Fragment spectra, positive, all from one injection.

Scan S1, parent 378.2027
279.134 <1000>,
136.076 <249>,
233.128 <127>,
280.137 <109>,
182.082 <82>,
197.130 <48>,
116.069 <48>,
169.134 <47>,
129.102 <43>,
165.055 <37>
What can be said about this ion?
[M+H]+ of C19H27N3O5; a weak lead is Val-Pro-Tyr, CC(C)C(N)C(=O)N1CCCC1C(=O)NC(Cc1ccc(O)cc1)C(=O)O or something close to it. Class: Carboxylic acids and derivatives. (p = 0.53). tR 2.6 min.
Ranked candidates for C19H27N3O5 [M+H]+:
- Val-Pro-Tyr, CC(C)C(N)C(=O)N1CCCC1C(=O)NC(Cc1ccc(O)cc1)C(=O)O 0.53
- none of these 0.47

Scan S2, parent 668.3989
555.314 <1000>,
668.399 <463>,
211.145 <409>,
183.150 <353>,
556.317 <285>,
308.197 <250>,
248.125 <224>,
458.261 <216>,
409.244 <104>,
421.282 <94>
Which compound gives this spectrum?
[M+H]+ of C31H53N7O9; a weak lead is CCC(C)C(N)C(=O)N1CCCC1C(=O)N1CCCC1C(=O)NC(CC(C)C)C(=O)NC(C(=O)NC(CCC(N)=O)C(=O)O)C(C)O or something close to it. (p = 0.52). tR 3.1 min.
Ranked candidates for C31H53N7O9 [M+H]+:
- CCC(C)C(N)C(=O)N1CCCC1C(=O)N1CCCC1C(=O)NC(CC(C)C)C(=O)NC(C(=O)NC(CCC(N)=O)C(=O)O)C(C)O 0.37
- CCC(C)C(N)C(=O)N1CCCC1C(=O)N1CCCC1C(=O)NC(C(=O)NC(C(=O)NC(CCC(N)=O)C(=O)O)C(C)O)C(C)CC (in silico) 0.03
- none of these 0.60

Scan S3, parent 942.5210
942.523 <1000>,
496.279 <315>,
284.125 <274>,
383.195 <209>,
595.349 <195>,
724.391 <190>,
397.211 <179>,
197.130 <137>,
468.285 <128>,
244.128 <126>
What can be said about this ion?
Ion C42H72N9O15+, likely [M+H]+ of C42H71N9O15; structure open. A better scan would help confirm this. (p = 0.73). tR 3.7 min.

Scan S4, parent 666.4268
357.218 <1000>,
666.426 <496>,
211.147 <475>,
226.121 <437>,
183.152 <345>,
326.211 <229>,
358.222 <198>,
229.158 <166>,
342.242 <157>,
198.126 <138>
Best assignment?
Unassigned. tR 3.7 min.

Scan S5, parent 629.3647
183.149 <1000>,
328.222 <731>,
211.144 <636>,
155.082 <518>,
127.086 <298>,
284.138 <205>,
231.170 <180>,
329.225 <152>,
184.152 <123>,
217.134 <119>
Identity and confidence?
[M+H]+ of C32H48N6O7; a weak lead is CCC(C)C(NC(=O)C1CCCN1C(=O)C(Cc1ccccc1)NC(=O)C1CCCN1C(=O)CN)C(=O)NC(C(=O)O)C(C)C or something close to it. (p = 0.52). tR 3.9 min.
Ranked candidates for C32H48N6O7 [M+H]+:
- CCC(C)C(NC(=O)C1CCCN1C(=O)C(Cc1ccccc1)NC(=O)C1CCCN1C(=O)CN)C(=O)NC(C(=O)O)C(C)C 0.42
- CC(C)CC(NC(=O)C1CCCN1C(=O)C(Cc1ccccc1)NC(=O)C1CCCN1C(=O)CN)C(=O)NC(C(=O)O)C(C)C (in silico) 0.07
- none of these 0.51

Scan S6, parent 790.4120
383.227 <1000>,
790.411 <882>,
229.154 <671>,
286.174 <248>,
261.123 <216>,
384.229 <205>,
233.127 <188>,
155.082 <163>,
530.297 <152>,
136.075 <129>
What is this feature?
Likely CCC(C)C(NC(=O)C1CCCN1C(=O)CNC(=O)C1CCCN1C(=O)C(Cc1ccccc1)NC(=O)C1CCCN1C(=O)C(N)Cc1ccc(O)cc1)C(=O)O or a close isomer (C41H55N7O9, [M+H]+). (p = 0.72). tR 4.0 min.
Ranked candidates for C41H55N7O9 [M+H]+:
- CCC(C)C(NC(=O)C1CCCN1C(=O)CNC(=O)C1CCCN1C(=O)C(Cc1ccccc1)NC(=O)C1CCCN1C(=O)C(N)Cc1ccc(O)cc1)C(=O)O 0.72
- none of these 0.28

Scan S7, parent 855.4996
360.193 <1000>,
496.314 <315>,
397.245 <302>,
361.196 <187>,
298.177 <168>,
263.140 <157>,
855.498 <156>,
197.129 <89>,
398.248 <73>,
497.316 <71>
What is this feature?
[M+H]+ of C43H66N8O10; a weak lead is CC(C)C(NC(=O)C(NC(=O)C1CCCN1C(=O)C(N)C(C)O)C(C)C)C(=O)NC(C(=O)N1CCCC1C(=O)N1CCCC1C(=O)NC(Cc1ccccc1)C(=O)O)C(C)C or something close to it. (p = 0.62). tR 4.0 min.
Ranked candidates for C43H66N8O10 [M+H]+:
- CC(C)C(NC(=O)C(NC(=O)C1CCCN1C(=O)C(N)C(C)O)C(C)C)C(=O)NC(C(=O)N1CCCC1C(=O)N1CCCC1C(=O)NC(Cc1ccccc1)C(=O)O)C(C)C 0.62
- none of these 0.38

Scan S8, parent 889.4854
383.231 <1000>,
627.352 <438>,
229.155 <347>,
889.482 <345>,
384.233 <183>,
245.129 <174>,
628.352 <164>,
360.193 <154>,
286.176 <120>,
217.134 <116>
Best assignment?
[M+H]+ of C46H64N8O10; a weak lead is CCC(C)C(NC(=O)C1CCCN1C(=O)CNC(=O)C1CCCN1C(=O)C(Cc1ccccc1)NC(=O)C1CCCN1C(=O)C(Cc1ccc(O)cc1)NC(=O)C(N)C(C)C)C(=O)O or something close to it. Class: Carboxylic acids and derivatives. (p = 0.51). tR 4.2 min.
Ranked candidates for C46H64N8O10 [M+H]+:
- CCC(C)C(NC(=O)C1CCCN1C(=O)CNC(=O)C1CCCN1C(=O)C(Cc1ccccc1)NC(=O)C1CCCN1C(=O)C(Cc1ccc(O)cc1)NC(=O)C(N)C(C)C)C(=O)O 0.38
- none of these 0.62

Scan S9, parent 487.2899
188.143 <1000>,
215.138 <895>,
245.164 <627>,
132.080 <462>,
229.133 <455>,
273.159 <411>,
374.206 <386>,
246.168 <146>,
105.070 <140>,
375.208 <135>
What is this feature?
Ion C26H39N4O5+, likely [M+H]+ of C26H38N4O5; structure open. (p = 0.76). tR 4.2 min.

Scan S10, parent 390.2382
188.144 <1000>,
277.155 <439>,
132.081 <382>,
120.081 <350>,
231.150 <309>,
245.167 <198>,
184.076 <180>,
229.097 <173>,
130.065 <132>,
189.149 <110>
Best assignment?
Best ion formula, uncertain: C21H32N3O4+. (p = 0.78). tR 4.3 min.

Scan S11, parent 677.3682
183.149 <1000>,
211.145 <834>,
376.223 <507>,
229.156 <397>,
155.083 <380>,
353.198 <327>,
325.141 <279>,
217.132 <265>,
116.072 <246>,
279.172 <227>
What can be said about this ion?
Ion C36H49N6O7+, likely [M+H]+ of C36H48N6O7; structure open. (p = 0.88). tR 4.3 min.
Ranked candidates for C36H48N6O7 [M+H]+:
- CC(C)CC(NC(=O)C1CCCN1C(=O)C(Cc1ccccc1)NC(=O)C1CCCN1C(=O)CN)C(=O)NC(Cc1ccccc1)C(=O)O (in silico) 0.07
- CCC(C)C(NC(=O)C1CCCN1C(=O)C(Cc1ccccc1)NC(=O)C1CCCN1C(=O)CN)C(=O)NC(Cc1ccccc1)C(=O)O (in silico) 0.04
- none of these 0.89

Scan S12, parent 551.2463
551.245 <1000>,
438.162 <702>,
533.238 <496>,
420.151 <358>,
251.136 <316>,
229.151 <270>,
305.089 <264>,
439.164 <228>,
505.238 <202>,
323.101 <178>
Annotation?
Ion C27H36N4NaO7+, likely [M+Na]+ of C27H36N4O7; structure open. A better scan would help confirm this. (p = 0.78). tR 4.5 min.

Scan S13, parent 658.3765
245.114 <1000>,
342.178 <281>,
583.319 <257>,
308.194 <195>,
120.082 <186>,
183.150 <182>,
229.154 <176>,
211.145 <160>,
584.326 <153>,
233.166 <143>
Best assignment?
Unassigned. tR 4.5 min.

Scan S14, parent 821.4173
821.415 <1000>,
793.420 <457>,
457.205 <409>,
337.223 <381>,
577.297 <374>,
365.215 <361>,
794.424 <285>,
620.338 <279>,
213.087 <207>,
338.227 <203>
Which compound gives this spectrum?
Ion C41H57N8O10+, likely [M+H]+ of C41H56N8O10; structure open. A better scan would help confirm this. (p = 0.75). tR 4.6 min.

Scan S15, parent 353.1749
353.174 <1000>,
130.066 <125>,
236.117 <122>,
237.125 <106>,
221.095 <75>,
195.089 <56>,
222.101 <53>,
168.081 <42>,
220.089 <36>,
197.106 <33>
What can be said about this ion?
Ion C23H21N4+, likely [M+H]+ of C23H20N4; structure open. (p = 0.75). tR 4.6 min.

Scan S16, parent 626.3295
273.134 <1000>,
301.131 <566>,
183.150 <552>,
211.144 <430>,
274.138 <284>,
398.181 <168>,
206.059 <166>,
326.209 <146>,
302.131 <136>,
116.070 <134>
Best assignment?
Ion C31H44N7O7+, likely [M+H]+ of C31H43N7O7; structure open. (p = 0.82). tR 4.8 min.

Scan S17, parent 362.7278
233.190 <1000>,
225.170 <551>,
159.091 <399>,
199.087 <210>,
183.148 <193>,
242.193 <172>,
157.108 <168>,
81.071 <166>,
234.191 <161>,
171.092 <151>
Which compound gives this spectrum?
Low-mass fragments fit 81.071 C6H9+. tR 5.2 min.

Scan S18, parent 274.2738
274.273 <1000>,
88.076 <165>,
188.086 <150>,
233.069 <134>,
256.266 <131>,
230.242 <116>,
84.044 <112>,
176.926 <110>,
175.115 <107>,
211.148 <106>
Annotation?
Best ion formula, uncertain: C16H36NO2+. tR 5.3 min.

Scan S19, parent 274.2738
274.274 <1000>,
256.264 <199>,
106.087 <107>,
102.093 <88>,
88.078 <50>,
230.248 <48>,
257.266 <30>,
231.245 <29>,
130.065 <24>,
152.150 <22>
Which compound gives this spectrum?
Ion C16H36NO2+, likely [M+H]+ of C16H35NO2; structure open. (p = 0.79). tR 5.3 min.
Ranked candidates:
- Lauryldiethanolamine, CCCCCCCCCCCCN(CCO)CCO as [M+H]+ 0.32
- Palmitic acid, CCCCCCCCCCCCCCCC(=O)O as [M+NH4]+ 0.16
- none of these 0.52

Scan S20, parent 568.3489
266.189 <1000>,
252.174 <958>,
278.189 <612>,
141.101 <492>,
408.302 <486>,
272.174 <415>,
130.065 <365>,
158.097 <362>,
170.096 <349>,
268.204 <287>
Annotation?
Unassigned. tR 5.4 min.

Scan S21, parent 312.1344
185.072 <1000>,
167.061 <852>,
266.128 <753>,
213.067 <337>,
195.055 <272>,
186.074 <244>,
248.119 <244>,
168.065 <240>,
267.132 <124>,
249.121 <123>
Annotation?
[M+H]+ of C17H17N3O3; best candidate, uncertain: CC(C)C(NC(=O)c1cc2c(cn1)[nH]c1ccccc12)C(=O)O. (p = 0.57). tR 5.7 min.
Ranked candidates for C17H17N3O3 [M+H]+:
- CC(C)C(NC(=O)c1cc2c(cn1)[nH]c1ccccc12)C(=O)O 0.57
- CC(C)C(NC(=O)c1nccc2c1[nH]c1ccccc12)C(=O)O (in silico) 0.05
- none of these 0.38

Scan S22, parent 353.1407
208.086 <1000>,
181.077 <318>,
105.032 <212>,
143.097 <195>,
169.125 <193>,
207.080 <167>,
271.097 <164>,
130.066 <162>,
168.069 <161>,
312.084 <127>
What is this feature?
Best ion formula, uncertain: C22H17N4O+. A better scan would help confirm this. tR 5.8 min.

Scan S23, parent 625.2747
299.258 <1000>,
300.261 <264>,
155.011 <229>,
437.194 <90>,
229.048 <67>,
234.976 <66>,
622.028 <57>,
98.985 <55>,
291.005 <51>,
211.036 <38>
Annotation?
Ion C24H51O14P2+, likely [M+H]+ of C24H50O14P2; structure open. (p = 0.87). tR 6.0 min.
Ranked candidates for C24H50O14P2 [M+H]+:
- CCC(C)CCCCCCCCCCC(=O)OCC(O)COP(=O)(O)OCC(O)COP(=O)(O)OCC(O)CO (in silico) 0.09
- CCCCCCCCCCCCCCC(=O)OCC(O)COP(=O)(O)OCC(O)COP(=O)(O)OCC(O)CO (in silico) 0.05
- CC(C)CCCCCCCCCCCC(=O)OCC(O)COP(=O)(O)OCC(O)COP(=O)(O)OCC(O)CO (in silico) 0.04
- none of these 0.82

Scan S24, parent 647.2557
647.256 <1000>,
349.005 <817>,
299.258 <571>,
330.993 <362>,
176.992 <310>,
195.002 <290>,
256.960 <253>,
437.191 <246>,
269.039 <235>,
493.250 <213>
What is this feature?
Ion C24H50NaO14P2+, likely [M+Na]+ of C24H50O14P2; structure open. (p = 0.77). tR 6.0 min.
Ranked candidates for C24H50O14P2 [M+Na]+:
- CCC(C)CCCCCCCCCCC(=O)OCC(O)COP(=O)(O)OCC(O)COP(=O)(O)OCC(O)CO (in silico) 0.07
- CCCCCCCCCCCCCCC(=O)OCC(O)COP(=O)(O)OCC(O)COP(=O)(O)OCC(O)CO (in silico) 0.03
- none of these 0.90

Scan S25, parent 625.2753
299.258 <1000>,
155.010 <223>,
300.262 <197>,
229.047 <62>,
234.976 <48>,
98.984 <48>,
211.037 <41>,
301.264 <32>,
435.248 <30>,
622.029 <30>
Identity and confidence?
Ion C24H51O14P2+, likely [M+H]+ of C24H50O14P2; structure open. Class: Glycerophospholipids. (p = 0.88). tR 6.0 min.
Ranked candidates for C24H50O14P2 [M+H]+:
- CCC(C)CCCCCCCCCCC(=O)OCC(O)COP(=O)(O)OCC(O)COP(=O)(O)OCC(O)CO (in silico) 0.09
- CCCCCCCCCCCCCCC(=O)OCC(O)COP(=O)(O)OCC(O)COP(=O)(O)OCC(O)CO (in silico) 0.05
- CC(C)CCCCCCCCCCCC(=O)OCC(O)COP(=O)(O)OCC(O)COP(=O)(O)OCC(O)CO (in silico) 0.04
- none of these 0.82

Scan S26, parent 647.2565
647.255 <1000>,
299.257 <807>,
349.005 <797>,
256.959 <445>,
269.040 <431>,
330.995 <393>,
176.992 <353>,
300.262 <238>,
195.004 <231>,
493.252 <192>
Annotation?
Ion C24H50NaO14P2+, likely [M+Na]+ of C24H50O14P2; structure open. (p = 0.78). tR 6.0 min.
Ranked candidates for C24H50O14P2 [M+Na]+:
- CCC(C)CCCCCCCCCCC(=O)OCC(O)COP(=O)(O)OCC(O)COP(=O)(O)OCC(O)CO (in silico) 0.07
- CCCCCCCCCCCCCCC(=O)OCC(O)COP(=O)(O)OCC(O)COP(=O)(O)OCC(O)CO (in silico) 0.03
- none of these 0.90

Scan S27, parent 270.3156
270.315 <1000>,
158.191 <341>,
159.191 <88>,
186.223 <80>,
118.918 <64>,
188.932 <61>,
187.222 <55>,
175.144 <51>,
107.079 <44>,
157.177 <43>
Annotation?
Best ion formula, uncertain: C18H40N+. tR 6.2 min.

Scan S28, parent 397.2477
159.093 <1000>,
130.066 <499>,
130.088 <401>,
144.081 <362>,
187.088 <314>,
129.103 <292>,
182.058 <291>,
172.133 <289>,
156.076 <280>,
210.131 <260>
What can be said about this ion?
Low-mass fragments fit 130.088 C6H12NO2+. tR 6.4 min.

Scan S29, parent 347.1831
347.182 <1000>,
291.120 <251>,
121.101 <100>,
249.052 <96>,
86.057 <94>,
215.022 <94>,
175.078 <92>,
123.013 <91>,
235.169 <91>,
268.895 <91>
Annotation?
Best ion formula, uncertain: C18H28NaO5+. Another ion of the same compound would help confirm this. tR 6.4 min.

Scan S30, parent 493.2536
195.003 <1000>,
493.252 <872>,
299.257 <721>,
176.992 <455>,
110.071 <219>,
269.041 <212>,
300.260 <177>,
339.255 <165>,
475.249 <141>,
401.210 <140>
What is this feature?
Tentatively the lipid LPG 15:0 (C21H43O9P, [M+Na]+). (p = 0.57). tR 6.4 min.

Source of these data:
Source given for the study: environmental samples
Acquired on: maXis
Preparation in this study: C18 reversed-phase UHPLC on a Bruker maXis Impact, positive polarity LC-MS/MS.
Material: bacterial isolate
Setting: cave
Title: Cave Bacteria Metabolic Profiling
